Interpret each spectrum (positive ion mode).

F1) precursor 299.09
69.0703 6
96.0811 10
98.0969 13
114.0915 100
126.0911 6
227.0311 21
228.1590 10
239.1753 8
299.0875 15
Fragments with one fitting formula: 126.0911 C7H12NO+, 114.0915 C6H12NO+, 98.0969 C6H12N+, 96.0811 C6H10N+, 69.0703 C5H9+. No formula scored well. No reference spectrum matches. tR 118 s.

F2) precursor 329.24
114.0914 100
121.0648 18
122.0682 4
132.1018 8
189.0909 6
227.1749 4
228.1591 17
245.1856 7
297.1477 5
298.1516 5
Fragments with one fitting formula: 132.1018 C6H14NO2+, 121.0648 C8H9O+, 114.0914 C6H12NO+. No formula scored well. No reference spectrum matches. tR 153 s.

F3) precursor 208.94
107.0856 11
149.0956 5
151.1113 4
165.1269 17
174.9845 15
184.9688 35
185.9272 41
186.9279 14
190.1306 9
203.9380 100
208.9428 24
Reads as inorganic or metal-containing ion. Confidence 0.80. tR 170 s.

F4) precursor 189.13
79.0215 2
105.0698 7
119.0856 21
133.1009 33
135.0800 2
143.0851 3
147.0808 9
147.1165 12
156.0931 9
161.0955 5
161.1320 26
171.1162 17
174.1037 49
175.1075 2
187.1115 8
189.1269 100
No formula scored well. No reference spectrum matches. tR 172 s.

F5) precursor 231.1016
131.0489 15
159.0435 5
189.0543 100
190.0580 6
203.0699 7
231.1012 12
Fragments with one fitting formula: 131.0489 C9H7O+. No formula scored well. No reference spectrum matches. tR 176 s.

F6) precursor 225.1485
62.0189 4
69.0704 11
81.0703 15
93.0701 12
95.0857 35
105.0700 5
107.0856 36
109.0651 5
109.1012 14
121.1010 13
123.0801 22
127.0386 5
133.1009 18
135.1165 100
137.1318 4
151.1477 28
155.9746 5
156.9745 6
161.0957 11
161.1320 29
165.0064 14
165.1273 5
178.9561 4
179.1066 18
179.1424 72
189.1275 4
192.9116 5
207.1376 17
Fragments with one fitting formula: 165.1273 C11H17O+, 123.0801 C8H11O+, 109.1012 C8H13+, 107.0856 C8H11+, 105.0700 C8H9+, 95.0857 C7H11+, 93.0701 C7H9+, 81.0703 C6H9+, 69.0704 C5H9+. No formula scored well. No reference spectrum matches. tR 184 s.

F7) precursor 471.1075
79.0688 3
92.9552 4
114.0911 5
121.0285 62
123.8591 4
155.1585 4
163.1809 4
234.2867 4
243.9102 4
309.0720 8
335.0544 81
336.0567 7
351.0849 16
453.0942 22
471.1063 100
Fragments with one fitting formula: 114.0911 C6H12NO+. No formula scored well. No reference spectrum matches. tR 198 s.

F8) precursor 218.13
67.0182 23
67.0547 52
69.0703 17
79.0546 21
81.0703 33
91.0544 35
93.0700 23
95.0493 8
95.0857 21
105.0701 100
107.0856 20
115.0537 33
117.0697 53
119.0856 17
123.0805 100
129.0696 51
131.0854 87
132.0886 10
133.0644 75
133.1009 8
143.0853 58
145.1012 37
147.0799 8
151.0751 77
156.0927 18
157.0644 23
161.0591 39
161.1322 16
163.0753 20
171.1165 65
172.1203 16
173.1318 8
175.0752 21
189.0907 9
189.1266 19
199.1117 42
Fragments with one fitting formula: 171.1165 C13H15+, 161.1322 C12H17+, 157.0644 C11H9O+, 145.1012 C11H13+, 143.0853 C11H11+, 131.0854 C10H11+, 129.0696 C10H9+, 123.0805 C8H11O+, 119.0856 C9H11+, 117.0697 C9H9+, 107.0856 C8H11+, 105.0701 C8H9+, 95.0857 C7H11+, 95.0493 C6H7O+, 93.0700 C7H9+, 91.0544 C7H7+, 81.0703 C6H9+, 79.0546 C6H7+, 69.0703 C5H9+, 67.0547 C5H7+, 67.0182 C4H3O+. No formula scored well. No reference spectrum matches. tR 200 s.

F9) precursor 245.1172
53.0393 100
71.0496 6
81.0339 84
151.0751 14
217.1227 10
Fragments with one fitting formula: 81.0339 C5H5O+, 71.0496 C4H7O+. No formula scored well. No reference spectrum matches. tR 233 s.

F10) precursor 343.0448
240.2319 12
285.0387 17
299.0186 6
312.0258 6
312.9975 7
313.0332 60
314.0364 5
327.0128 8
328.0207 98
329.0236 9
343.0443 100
No formula scored well. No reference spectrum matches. tR 246 s.

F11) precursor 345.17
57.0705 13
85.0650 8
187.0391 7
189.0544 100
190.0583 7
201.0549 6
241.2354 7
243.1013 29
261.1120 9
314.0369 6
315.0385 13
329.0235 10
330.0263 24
Fragments with one fitting formula: 85.0650 C5H9O+. No formula scored well. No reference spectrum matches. tR 247 s.

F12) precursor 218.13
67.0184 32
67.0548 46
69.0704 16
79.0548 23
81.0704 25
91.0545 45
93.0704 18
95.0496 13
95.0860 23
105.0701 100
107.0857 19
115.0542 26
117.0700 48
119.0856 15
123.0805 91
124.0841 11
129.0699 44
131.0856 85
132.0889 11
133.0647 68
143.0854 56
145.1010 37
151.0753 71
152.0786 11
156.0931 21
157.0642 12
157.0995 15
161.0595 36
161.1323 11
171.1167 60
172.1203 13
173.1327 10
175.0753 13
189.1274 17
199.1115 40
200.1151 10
Fragments with one fitting formula: 173.1327 C13H17+, 171.1167 C13H15+, 161.1323 C12H17+, 145.1010 C11H13+, 143.0854 C11H11+, 133.0647 C9H9O+, 131.0856 C10H11+, 129.0699 C10H9+, 123.0805 C8H11O+, 119.0856 C9H11+, 117.0700 C9H9+, 115.0542 C9H7+, 107.0857 C8H11+, 105.0701 C8H9+, 95.0860 C7H11+, 95.0496 C6H7O+, 93.0704 C7H9+, 91.0545 C7H7+, 81.0704 C6H9+, 79.0548 C6H7+. No formula scored well. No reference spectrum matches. tR 263 s.

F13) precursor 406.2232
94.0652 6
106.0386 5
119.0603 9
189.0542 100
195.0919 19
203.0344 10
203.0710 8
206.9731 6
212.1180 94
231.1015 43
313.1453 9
Fragments with one fitting formula: 119.0603 C7H7N2+, 94.0652 C6H8N+. No formula scored well. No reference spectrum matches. tR 269 s.

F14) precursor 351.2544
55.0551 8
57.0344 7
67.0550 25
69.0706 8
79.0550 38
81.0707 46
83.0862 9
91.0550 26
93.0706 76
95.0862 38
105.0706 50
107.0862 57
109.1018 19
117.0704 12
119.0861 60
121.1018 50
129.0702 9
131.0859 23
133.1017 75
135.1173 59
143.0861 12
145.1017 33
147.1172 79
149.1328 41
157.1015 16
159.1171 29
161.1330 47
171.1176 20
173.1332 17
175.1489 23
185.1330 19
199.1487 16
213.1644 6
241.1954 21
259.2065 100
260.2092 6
Fragments with one fitting formula: 161.1330 C12H17+, 159.1171 C12H15+, 149.1328 C11H17+, 147.1172 C11H15+, 145.1017 C11H13+, 131.0859 C10H11+, 129.0702 C10H9+, 119.0861 C9H11+, 117.0704 C9H9+. No formula scored well. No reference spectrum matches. tR 296 s.

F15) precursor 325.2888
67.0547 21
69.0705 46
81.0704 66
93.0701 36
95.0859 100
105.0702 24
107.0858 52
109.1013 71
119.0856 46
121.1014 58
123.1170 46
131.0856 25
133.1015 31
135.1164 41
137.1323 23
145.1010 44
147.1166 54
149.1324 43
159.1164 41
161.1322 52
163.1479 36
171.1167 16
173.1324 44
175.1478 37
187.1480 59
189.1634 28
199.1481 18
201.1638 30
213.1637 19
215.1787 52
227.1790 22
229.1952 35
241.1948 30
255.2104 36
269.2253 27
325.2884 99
Fragments with one fitting formula: 173.1324 C13H17+, 171.1167 C13H15+, 163.1479 C12H19+, 161.1322 C12H17+, 149.1324 C11H17+, 147.1166 C11H15+, 145.1010 C11H13+, 137.1323 C10H17+, 131.0856 C10H11+, 123.1170 C9H15+, 119.0856 C9H11+, 109.1013 C8H13+, 107.0858 C8H11+, 105.0702 C8H9+, 95.0859 C7H11+, 93.0701 C7H9+, 81.0704 C6H9+, 67.0547 C5H7+. No formula scored well. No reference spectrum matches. tR 303 s.

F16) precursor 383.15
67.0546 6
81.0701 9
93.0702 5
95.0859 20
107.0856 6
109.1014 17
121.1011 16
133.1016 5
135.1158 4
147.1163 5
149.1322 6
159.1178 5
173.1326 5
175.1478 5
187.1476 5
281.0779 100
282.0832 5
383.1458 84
Fragments with one fitting formula: 173.1326 C13H17+, 149.1322 C11H17+, 109.1014 C8H13+, 107.0856 C8H11+, 95.0859 C7H11+, 81.0701 C6H9+, 67.0546 C5H7+. No formula scored well. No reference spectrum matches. tR 312 s.

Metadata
Sample origin: Euphorbiaceae
Instrument: Q-Exactive Plus
Study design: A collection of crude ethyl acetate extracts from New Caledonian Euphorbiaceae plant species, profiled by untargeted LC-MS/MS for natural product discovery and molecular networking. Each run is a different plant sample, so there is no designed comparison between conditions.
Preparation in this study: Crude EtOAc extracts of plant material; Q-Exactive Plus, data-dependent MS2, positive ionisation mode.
Extract: ethyl acetate
Method: Q-Exactive Plus, ddMS2, positive mode
Material: plant crude extract
Setting: New Caledonia
Study: New Caledonian Euphorbiaceae part1
